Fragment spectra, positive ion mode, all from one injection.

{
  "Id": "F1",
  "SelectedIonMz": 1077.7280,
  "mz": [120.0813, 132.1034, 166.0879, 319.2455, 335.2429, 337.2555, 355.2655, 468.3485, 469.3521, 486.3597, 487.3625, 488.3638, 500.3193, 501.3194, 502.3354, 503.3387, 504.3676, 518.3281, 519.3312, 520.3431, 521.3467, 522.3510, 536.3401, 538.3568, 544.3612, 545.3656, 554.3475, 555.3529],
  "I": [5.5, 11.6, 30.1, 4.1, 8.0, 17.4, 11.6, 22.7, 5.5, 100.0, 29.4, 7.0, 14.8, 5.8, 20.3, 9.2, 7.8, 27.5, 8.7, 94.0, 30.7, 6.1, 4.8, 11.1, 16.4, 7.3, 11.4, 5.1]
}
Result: Low-mass fragments fit 132.1034 C6H14NO2+, 120.0813 C8H10N+. RT 5.1 min.

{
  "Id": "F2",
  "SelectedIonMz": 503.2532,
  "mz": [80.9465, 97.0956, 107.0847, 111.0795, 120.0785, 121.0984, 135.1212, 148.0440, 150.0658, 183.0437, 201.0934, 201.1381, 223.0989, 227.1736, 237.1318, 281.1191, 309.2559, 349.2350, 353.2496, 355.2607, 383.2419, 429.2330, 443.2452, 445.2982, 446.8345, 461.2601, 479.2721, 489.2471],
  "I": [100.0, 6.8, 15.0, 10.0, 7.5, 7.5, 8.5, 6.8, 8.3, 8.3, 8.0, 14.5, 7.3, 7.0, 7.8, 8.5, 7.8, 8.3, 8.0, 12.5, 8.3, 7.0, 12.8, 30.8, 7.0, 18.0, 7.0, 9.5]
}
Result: Unknown. RT 5.8 min.

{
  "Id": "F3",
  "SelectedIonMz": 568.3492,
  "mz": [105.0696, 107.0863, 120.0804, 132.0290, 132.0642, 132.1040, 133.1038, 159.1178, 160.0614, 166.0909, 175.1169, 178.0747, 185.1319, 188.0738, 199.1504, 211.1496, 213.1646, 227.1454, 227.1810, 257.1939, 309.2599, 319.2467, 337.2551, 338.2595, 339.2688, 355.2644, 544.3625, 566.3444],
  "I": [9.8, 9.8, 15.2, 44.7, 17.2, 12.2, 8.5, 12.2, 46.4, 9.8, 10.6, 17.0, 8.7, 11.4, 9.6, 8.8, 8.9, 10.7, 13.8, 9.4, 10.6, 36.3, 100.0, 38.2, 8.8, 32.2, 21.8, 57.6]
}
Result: The ion is C30H50NO9+. RT 5.1 min.

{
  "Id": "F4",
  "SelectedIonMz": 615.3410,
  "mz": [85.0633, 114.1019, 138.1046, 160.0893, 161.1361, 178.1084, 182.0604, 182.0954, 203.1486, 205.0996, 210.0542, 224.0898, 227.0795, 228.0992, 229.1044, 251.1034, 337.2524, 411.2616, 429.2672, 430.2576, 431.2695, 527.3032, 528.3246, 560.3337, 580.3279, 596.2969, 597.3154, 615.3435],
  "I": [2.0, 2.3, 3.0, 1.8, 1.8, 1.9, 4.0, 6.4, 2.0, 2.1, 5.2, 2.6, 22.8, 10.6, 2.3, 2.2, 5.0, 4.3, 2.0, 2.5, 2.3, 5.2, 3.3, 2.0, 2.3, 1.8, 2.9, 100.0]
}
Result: Likely formula C35H48N2O6 ([M+Na]+, ion C35H48N2NaO6+). Likely class: Steroids and steroid derivatives. A better scan would help confirm this. (p = 0.89). RT 5.0 min.
Chance of each structure for C35H48N2O6 [M+Na]+: CC(CCC(=O)NC(Cc1c[nH]c2ccccc12)C(=O)O)C1CCC2C3C(O)CC4CC(O)CCC4(C)C3CC(=O)C12C (in silico) (0.10); CC(CCC(=O)NC(Cc1c[nH]c2ccccc12)C(=O)O)C1CCC2C3C(=O)C(O)C4CC(O)CCC4(C)C3CCC12C (in silico) (0.03); other (0.87)

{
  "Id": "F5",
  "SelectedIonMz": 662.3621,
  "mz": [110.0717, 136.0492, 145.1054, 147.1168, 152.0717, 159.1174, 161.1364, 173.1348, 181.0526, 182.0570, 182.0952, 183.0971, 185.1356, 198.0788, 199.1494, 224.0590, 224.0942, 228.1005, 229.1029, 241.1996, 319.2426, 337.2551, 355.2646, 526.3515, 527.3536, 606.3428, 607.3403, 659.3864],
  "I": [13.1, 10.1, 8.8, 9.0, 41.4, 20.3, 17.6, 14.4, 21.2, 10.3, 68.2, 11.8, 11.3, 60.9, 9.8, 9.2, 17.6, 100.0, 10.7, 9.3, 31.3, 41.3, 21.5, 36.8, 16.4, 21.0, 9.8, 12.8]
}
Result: Low-mass fragments fit 159.1174 C12H15+, 152.0717 C8H10NO2+, 110.0717 C5H8N3+. RT 5.5 min.

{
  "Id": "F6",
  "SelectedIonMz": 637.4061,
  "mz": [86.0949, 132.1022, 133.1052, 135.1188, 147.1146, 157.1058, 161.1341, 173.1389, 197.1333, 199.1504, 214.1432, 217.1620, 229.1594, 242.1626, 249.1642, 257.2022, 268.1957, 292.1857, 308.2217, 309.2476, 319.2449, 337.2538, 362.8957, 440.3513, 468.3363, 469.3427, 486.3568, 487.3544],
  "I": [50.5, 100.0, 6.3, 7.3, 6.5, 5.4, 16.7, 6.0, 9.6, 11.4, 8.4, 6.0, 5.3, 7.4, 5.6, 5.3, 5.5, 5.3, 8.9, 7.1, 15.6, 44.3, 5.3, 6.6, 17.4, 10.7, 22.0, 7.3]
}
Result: Fragment formulas: 468.3363 C26H46NO6+, 337.2538 C24H33O+, 132.1022 C6H14NO2+. Tentative composition C34H57N2O9+. (p = 0.59). RT 5.5 min.

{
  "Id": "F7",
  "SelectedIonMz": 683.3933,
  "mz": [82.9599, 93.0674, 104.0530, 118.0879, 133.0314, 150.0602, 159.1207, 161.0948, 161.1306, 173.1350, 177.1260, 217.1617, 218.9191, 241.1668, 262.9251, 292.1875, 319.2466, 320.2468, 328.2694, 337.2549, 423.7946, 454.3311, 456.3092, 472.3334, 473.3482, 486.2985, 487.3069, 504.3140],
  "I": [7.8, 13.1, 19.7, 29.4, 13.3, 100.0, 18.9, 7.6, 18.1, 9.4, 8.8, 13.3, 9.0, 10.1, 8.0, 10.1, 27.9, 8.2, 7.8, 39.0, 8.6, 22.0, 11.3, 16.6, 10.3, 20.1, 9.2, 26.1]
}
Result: Low-mass fragments fit 118.0879 C5H12NO2+. RT 5.7 min.

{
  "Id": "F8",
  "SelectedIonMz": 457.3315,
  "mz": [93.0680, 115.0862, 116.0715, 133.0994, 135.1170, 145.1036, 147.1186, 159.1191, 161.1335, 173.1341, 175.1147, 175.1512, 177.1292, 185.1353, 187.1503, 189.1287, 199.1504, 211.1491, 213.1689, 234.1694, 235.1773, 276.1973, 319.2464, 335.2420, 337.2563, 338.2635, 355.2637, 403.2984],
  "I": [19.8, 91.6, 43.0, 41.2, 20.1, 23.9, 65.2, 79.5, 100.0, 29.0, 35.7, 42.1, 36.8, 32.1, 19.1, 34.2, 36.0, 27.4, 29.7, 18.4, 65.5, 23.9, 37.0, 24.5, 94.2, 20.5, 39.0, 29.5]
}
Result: Tentative composition C29H45O4+. RT 5.2 min.

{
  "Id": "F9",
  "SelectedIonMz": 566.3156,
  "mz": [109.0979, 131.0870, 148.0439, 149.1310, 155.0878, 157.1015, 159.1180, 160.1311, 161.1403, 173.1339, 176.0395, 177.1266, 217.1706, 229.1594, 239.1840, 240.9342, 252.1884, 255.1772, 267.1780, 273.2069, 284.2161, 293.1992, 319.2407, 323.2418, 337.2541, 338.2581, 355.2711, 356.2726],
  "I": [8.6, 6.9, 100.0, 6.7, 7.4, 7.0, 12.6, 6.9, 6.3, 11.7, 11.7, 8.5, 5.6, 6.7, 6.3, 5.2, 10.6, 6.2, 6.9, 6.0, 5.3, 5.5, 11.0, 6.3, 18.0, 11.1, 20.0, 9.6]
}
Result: Low-mass fragments fit 173.1339 C13H17+, 161.1403 C6H17N4O+, 159.1180 C12H15+, 157.1015 C12H13+, 131.0870 C10H11+. RT 5.5 min.

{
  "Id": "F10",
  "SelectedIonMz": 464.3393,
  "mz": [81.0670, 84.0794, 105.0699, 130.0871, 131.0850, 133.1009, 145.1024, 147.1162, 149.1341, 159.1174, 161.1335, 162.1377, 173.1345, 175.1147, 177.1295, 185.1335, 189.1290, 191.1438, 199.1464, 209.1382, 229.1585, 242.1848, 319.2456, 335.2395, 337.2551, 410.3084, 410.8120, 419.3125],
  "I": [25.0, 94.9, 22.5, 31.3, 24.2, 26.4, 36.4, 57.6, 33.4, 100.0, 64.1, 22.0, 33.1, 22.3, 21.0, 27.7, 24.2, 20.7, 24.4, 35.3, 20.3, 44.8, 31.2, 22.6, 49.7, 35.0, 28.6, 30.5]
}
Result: Neutral losses: 3 H2O to 410.3084. Peaks explained: 161.1335 C12H17+, 159.1174 C12H15+. Tentative composition C27H46NO5+. RT 5.3 min.

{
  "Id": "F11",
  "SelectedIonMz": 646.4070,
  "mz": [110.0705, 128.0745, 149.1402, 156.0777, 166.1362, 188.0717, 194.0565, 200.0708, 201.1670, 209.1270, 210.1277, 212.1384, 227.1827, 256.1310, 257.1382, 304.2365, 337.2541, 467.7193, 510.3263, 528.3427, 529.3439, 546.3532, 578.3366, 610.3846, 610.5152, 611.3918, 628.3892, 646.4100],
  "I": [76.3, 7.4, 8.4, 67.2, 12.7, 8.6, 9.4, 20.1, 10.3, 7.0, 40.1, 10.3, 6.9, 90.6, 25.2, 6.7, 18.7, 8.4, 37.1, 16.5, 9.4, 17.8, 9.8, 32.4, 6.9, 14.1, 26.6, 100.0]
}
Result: Peaks explained: 256.1310 C11H18N3O4+, 156.0777 C6H10N3O2+. Tentative composition C35H56N3O8+. (p = 0.54). RT 5.1 min.

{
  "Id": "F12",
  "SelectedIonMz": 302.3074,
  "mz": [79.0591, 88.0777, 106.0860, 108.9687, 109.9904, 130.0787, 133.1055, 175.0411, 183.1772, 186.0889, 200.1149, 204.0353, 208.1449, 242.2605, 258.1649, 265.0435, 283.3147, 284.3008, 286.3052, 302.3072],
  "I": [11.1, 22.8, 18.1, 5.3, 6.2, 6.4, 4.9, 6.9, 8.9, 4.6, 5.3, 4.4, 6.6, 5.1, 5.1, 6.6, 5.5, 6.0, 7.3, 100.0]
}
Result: Tentative composition C18H40NO2+. A better scan would help confirm this. RT 5.5 min.

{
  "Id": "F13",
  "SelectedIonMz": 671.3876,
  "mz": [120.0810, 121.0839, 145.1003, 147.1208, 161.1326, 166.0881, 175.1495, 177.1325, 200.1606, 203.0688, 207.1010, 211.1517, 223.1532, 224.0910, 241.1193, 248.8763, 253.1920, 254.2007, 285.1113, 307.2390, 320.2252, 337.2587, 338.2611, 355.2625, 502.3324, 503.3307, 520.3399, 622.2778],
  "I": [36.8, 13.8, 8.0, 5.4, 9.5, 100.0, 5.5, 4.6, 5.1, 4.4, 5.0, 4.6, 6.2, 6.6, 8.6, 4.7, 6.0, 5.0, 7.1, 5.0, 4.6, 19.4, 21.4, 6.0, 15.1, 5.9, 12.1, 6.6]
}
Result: Low-mass fragments fit 166.0881 C9H12NO2+, 120.0810 C8H10N+. Possible markers: 120.0810 (phenylalanine immonium). RT 5.6 min.

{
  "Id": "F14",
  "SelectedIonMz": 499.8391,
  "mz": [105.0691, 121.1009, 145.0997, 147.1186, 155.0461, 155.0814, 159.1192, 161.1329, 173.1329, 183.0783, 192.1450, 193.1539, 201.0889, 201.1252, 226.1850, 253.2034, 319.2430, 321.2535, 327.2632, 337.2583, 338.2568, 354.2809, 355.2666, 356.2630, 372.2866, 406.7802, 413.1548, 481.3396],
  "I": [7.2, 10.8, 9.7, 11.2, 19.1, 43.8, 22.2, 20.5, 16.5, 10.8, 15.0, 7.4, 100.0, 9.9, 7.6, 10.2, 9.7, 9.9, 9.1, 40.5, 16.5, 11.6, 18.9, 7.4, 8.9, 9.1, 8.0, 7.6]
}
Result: Low-mass fragments fit 173.1329 C13H17+, 161.1329 C12H17+, 155.0461 C6H7N2O3+, 147.1186 C11H15+. RT 5.6 min.

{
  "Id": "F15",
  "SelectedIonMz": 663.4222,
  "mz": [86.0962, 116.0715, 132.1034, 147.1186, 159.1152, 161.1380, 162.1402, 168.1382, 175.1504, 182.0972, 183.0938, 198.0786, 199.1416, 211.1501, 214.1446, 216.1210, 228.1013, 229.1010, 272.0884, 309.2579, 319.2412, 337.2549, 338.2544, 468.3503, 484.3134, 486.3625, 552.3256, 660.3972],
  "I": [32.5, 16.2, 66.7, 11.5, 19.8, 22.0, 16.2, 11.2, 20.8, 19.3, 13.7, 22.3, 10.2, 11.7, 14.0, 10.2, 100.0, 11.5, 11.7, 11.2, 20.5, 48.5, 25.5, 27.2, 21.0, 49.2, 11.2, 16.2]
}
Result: Low-mass fragments fit 147.1186 C11H15+, 132.1034 C6H14NO2+, 116.0715 C5H10NO2+, 86.0962 C5H12N+. Possible markers: 86.0962 (leucine or isoleucine immonium). RT 5.6 min.

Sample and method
Instrument: maXis
Sample: run type: standard; material: synthetic conjugated bile acid mixture (bile acids CA, CDCA, DCA, HDCA, UDCA, muricholic acids with amino acids); method: maXis Q-ToF LC-MS/MS
Study: Synthetic Conjugated Bile Acid Mixtures qtof
